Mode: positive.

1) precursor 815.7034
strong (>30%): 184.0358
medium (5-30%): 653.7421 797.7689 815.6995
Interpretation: Tentative composition C47H96N2O6P+. This scan alone may not settle the call. It comes off at 1489 s.

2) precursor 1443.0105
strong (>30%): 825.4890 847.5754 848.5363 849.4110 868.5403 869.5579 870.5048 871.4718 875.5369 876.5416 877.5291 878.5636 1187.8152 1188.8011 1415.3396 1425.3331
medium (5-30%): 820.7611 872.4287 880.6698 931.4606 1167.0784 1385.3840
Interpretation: Tentative composition C79H146NO17P2+. Some main peaks are unassigned, so the spectrum may be mixed. It comes off at 1489 s.

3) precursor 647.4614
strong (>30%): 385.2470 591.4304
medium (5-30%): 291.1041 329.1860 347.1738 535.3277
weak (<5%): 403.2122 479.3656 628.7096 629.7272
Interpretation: Ion formula C42H64O3P+; adduct and structure open. This scan alone may not settle the call. It comes off at 1491 s.

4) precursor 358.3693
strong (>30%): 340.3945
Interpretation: Ion formula C22H48NO2+; adduct and structure open. This scan alone may not settle the call. It comes off at 1492 s.

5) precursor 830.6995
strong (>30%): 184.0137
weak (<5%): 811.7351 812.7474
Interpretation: Tentative composition C48H97NO7P+. This scan alone may not settle the call. (p = 0.53). It comes off at 1493 s.

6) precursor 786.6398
strong (>30%): 395.3538 [C25H47O3+]
medium (5-30%): 184.0742 [C5H15NO4P+] 294.3169 [C20H40N+] 313.2751 [C19H37O3+] 367.3223 [C23H43O3+] 392.2943 [C20H43NO4P+] 423.3849 [C27H51O3+]
weak (<5%): 95.0860 [C7H11+] 97.1016 [C7H13+] 321.3168 [C22H41O+]
Interpretation: Tentatively the lipid PE O-40:2 (C45H88NO7P, [M+H]+). (p = 0.55). It comes off at 1494 s.

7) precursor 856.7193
strong (>30%): 184.0177 [C7H7NO3P+]
medium (5-30%): 714.6945 [C44H93NO3P+] 715.6733 796.6643 [C47H91NO6P+]
Interpretation: Tentative composition C50H99NO7P+. This scan alone may not settle the call. (p = 0.72). It comes off at 1496 s.

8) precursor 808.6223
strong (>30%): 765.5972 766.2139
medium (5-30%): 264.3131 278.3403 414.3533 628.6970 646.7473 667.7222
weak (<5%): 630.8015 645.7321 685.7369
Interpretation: Tentative composition C47H87NO7P+. This scan alone may not settle the call. Some main peaks are unassigned, so the spectrum may be mixed. It comes off at 1498 s.

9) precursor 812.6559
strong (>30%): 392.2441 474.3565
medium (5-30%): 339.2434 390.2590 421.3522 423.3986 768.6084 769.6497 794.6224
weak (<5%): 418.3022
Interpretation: Ion formula C47H91NO7P+; adduct and structure open. This scan alone may not settle the call. It comes off at 1499 s.

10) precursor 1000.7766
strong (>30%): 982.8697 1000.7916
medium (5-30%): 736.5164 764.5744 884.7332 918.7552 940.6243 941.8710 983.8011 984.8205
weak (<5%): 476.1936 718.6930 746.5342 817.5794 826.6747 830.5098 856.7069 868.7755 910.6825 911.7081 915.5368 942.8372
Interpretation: Tentative composition C60H107NO8P+. This scan alone may not settle the call. It comes off at 1499 s.

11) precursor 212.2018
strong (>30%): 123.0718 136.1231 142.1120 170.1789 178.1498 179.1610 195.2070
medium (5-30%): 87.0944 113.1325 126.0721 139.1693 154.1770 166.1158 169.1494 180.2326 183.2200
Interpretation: Tentative composition C13H26NO+. Some main peaks are unassigned, so the spectrum may be mixed. It comes off at 1501 s.

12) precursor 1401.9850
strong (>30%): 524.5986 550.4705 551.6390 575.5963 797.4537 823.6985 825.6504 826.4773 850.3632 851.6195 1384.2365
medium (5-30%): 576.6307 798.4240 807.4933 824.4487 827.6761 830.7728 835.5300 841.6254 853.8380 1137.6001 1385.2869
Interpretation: Tentative composition C77H143O17P2+. This ion alone may not settle the call. Some main peaks are unassigned, so the spectrum may be mixed. It comes off at 1506 s.

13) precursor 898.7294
strong (>30%): 184.0448
medium (5-30%): 504.4443 [C32H58NO3+] 634.4937
Interpretation: Tentative composition C52H101NO8P+. (p = 0.51). It comes off at 1509 s.

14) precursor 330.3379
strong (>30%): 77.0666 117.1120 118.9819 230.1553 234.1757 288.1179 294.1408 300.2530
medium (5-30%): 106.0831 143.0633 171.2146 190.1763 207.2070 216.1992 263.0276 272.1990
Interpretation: Tentative composition C20H44NO2+. Some main peaks are unassigned, so the spectrum may be mixed. It comes off at 1510 s.

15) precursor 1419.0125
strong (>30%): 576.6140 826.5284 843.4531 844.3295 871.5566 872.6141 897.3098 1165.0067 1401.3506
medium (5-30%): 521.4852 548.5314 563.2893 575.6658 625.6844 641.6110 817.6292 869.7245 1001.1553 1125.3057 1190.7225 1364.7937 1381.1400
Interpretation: Tentative composition C77H146NO17P2+. Some main peaks are unassigned, so the spectrum may be mixed. It comes off at 1512 s.

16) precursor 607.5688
strong (>30%): 95.0860 [C7H11+] 97.1017 [C7H13+] 109.1018 [C8H13+] 607.5693 [C39H75O4+ precursor]
medium (5-30%): 111.1174 [C8H15+] 123.1175 [C9H15+] 137.1333 [C10H17+] 249.2590 [C18H33+] 267.2698 [C18H35O+]
weak (<5%): 99.1174 [C7H15+] 125.1332 [C9H17+] 151.1490 [C11H19+]
Interpretation: Ion formula C39H75O4+; adduct and structure open. (p = 1.00). It comes off at 1513 s.

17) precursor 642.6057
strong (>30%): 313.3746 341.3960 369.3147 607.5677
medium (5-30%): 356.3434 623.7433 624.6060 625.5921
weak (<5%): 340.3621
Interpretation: C39H80NO5+; most likely C39H76O5 as [M+NH4]+. No structure assigned. It comes off at 1515 s.

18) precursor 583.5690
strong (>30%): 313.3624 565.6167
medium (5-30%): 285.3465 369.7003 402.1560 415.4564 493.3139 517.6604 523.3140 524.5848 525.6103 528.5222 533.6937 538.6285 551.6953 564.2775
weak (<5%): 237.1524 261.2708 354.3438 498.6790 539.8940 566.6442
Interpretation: Ion formula C37H75O4+; adduct and structure open. This scan alone may not settle the call. Some main peaks are unassigned, so the spectrum may be mixed. It comes off at 1517 s.

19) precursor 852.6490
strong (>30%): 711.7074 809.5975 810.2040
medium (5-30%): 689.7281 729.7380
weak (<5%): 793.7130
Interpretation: Ion formula C47H92NNaO8P+; adduct and structure open. This scan alone may not settle the call. Some main peaks are unassigned, so the spectrum may be mixed. It comes off at 1519 s.

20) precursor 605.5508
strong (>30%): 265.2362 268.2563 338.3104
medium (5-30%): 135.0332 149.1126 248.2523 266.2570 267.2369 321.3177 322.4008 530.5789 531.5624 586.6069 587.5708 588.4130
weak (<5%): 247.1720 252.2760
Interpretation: Tentative composition C37H74NaO4+. This ion alone may not settle the call. It comes off at 1525 s.

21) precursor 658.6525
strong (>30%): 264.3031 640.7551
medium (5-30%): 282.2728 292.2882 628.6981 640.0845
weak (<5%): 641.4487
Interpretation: Tentative composition C44H84NO2+. This scan alone may not settle the call. Some main peaks are unassigned, so the spectrum may be mixed. It comes off at 1526 s.

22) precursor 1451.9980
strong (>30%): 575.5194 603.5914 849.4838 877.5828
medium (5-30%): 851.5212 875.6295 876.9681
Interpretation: Tentative composition C79H146NaO17P2+. This scan alone may not settle the call. Some main peaks are unassigned, so the spectrum may be mixed. It comes off at 1532 s.

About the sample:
Organism: Homo sapiens
MS platform: LTQ Orbitrap Velos
Material: cells
Strain: HEK293T
Time: 48 h
Treatment: viral protein NSP6 plasmid
Dataset: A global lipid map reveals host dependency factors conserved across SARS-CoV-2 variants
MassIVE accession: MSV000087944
